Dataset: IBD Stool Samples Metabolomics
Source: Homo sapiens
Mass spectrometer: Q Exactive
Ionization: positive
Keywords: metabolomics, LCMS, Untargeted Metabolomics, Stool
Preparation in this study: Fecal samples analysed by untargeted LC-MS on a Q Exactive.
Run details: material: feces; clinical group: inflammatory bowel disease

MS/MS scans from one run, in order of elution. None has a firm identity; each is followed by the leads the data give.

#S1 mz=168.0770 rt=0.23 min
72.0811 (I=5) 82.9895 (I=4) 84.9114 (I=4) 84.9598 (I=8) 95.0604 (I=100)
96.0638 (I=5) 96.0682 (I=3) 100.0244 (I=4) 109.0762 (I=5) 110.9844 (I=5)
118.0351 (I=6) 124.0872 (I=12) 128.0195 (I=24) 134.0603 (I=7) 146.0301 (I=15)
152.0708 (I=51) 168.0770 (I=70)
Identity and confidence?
[M+H]+ of C7H9N3O2, probably Spinacine, O=C(O)C1Cc2[nH]cnc2CN1. Class: Carboxylic acids and derivatives. Estimated probability 0.80.
Structure candidates for C7H9N3O2 [M+H]+, most likely first: 0.80 Spinacine, O=C(O)C1Cc2[nH]cnc2CN1; 0.20 other
Peak formulas, by exact mass: 168.0770 C7H10N3O2+ precursor; 124.0872 C6H10N3+ loss of CO2; 109.0762 C6H9N2+ loss of CHNO2; 95.0604 C5H7N2+ loss of C2H3NO2; 72.0811 C4H10N+ loss of C3N2O2

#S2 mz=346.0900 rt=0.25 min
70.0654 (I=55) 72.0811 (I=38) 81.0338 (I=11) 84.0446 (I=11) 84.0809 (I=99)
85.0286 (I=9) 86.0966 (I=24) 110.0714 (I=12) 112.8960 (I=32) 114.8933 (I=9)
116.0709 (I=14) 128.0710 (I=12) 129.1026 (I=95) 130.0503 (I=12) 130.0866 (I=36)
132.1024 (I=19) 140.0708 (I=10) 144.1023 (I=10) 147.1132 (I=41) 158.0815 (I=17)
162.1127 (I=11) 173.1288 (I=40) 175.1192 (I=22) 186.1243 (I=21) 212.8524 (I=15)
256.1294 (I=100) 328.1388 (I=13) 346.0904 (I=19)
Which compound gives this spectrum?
Fragments with one fitting formula: 162.1127 C7H16NO3+, 158.0815 C7H12NO3+, 147.1132 C6H15N2O2+, 144.1023 C7H14NO2+, 140.0708 C7H10NO2+, 132.1024 C6H14NO2+, 130.0866 C6H12NO2+, 130.0503 C5H8NO3+, 129.1026 C6H13N2O+, 128.0710 C6H10NO2+, 116.0709 C5H10NO2+, 110.0714 C5H8N3+, 86.0966 C5H12N+, 85.0286 C4H5O2+, 84.0809 C5H10N+, 84.0446 C4H6NO+, 81.0338 C5H5O+, 72.0811 C4H10N+, 70.0654 C4H8N+. Commonly read as 86.0966 (leucine or isoleucine immonium), 84.0809 (lysine or pipecolate immonium), 70.0654 (proline immonium), though other structures fit.

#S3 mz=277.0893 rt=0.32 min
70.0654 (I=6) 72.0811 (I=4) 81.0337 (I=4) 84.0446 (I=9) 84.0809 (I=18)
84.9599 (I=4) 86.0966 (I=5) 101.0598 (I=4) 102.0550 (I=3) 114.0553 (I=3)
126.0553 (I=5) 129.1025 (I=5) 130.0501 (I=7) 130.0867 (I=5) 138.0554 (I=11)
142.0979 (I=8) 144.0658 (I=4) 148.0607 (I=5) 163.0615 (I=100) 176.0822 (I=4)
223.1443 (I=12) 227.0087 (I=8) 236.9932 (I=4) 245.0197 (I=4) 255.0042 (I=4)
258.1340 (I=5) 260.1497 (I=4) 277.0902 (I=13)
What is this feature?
Fragments with one fitting formula: 142.0979 C6H12N3O+, 138.0554 C7H8NO2+, 130.0501 C5H8NO3+, 129.1025 C6H13N2O+, 84.0809 C5H10N+, 84.0446 C4H6NO+, 70.0654 C4H8N+. Commonly read as 84.0809 (lysine or pipecolate immonium), though other structures fit.

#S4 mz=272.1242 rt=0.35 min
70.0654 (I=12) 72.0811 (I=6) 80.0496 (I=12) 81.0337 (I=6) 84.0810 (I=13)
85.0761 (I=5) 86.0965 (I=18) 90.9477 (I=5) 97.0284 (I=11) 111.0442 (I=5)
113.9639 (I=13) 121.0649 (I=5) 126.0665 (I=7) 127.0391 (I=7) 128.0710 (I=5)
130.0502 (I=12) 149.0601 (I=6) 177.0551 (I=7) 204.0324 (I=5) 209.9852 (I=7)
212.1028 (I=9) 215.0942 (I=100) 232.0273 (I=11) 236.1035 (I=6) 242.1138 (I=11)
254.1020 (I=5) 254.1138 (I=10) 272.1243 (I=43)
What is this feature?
Tentative composition C11H18N3O5+. This ion alone may not settle the call.

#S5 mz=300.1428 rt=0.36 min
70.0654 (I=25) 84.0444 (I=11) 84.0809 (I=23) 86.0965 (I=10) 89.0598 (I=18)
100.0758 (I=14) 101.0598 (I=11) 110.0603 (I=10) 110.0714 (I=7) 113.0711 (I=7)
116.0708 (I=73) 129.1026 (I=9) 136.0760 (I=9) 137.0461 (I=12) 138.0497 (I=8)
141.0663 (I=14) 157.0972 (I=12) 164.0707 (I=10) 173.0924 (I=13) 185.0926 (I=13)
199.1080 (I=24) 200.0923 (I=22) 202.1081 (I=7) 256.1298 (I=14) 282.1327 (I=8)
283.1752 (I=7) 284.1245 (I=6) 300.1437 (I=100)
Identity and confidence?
Tentative composition C12H23NNaO6+. This ion alone may not settle the call. Estimated probability 0.73.
Peak formulas, by exact mass: 300.1437 C12H23NNaO6+ precursor; 202.1081 C9H16NO4+ loss of C3H7NaO2; 200.0923 C9H14NO4+ loss of C3H9NaO2; 164.0707 C9H10NO2+ loss of C3H13NaO4; 136.0760 C8H10NO+ loss of C4H13NaO5; 116.0708 C5H10NO2+ loss of C7H13NaO4; 110.0603 C6H8NO+ loss of C6H15NaO5; 101.0598 C5H9O2+ loss of C7H14NNaO4; 100.0758 C5H10NO+; 89.0598 C4H9O2+; 86.0965 C5H12N+; 84.0809 C5H10N+; 84.0444 C4H6NO+; 70.0654 C4H8N+

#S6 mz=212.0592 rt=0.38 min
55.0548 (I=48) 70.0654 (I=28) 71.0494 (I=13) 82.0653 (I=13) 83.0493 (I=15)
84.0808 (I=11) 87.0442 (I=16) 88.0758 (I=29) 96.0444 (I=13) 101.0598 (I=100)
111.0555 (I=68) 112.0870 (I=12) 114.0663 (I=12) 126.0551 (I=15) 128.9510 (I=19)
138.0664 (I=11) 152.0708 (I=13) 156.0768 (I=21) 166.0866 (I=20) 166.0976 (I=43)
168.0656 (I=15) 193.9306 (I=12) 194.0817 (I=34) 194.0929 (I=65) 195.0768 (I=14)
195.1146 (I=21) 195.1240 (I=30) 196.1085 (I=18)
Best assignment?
Fragments with one fitting formula: 138.0664 C6H8N3O+, 112.0870 C5H10N3+, 111.0555 C5H7N2O+, 101.0598 C5H9O2+, 96.0444 C5H6NO+, 88.0758 C4H10NO+, 87.0442 C4H7O2+, 84.0808 C5H10N+, 83.0493 C5H7O+, 82.0653 C5H8N+, 71.0494 C4H7O+, 70.0654 C4H8N+, 55.0548 C4H7+. Commonly read as 70.0654 (proline immonium), though other structures fit.

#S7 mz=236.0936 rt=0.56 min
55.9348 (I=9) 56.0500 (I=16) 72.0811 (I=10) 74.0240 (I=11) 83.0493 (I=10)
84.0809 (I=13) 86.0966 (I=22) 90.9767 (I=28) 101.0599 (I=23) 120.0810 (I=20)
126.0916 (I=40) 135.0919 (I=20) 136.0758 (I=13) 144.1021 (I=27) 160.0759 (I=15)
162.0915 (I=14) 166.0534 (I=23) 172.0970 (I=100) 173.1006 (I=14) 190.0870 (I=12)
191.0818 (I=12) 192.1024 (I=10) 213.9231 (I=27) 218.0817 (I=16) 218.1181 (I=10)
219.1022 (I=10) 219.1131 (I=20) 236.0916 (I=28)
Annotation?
Composition C12H14NO4+; not identified further.

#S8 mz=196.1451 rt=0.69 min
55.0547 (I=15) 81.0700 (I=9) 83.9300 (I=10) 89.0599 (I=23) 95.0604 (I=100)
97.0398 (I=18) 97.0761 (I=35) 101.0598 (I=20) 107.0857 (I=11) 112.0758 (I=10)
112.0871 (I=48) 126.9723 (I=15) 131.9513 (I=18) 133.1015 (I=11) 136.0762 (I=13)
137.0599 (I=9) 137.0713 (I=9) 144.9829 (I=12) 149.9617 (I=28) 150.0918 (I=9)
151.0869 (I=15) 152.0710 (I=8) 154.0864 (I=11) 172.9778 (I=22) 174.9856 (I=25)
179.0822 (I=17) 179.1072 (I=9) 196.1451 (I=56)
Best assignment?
Tentative composition C10H18N3O+. Estimated probability 0.57.
Peak formulas, by exact mass: 196.1451 C10H18N3O+ precursor; 151.0869 C8H11N2O+ loss of C2H7N; 150.0918 C9H12NO+ loss of CH6N2; 137.0713 C7H9N2O+ loss of C3H9N; 136.0762 C8H10NO+ loss of C2H8N2; 112.0871 C5H10N3+ loss of C5H8O; 112.0758 C6H10NO+ loss of C4H8N2; 107.0857 C8H11+ loss of C2H7N3O; 97.0761 C5H9N2+ loss of C5H9NO; 97.0398 C4H5N2O+ loss of C6H13N; 95.0604 C5H7N2+ loss of C5H11NO; 81.0700 C6H9+ loss of C4H9N3O; 55.0547 C4H7+ loss of C6H11N3O
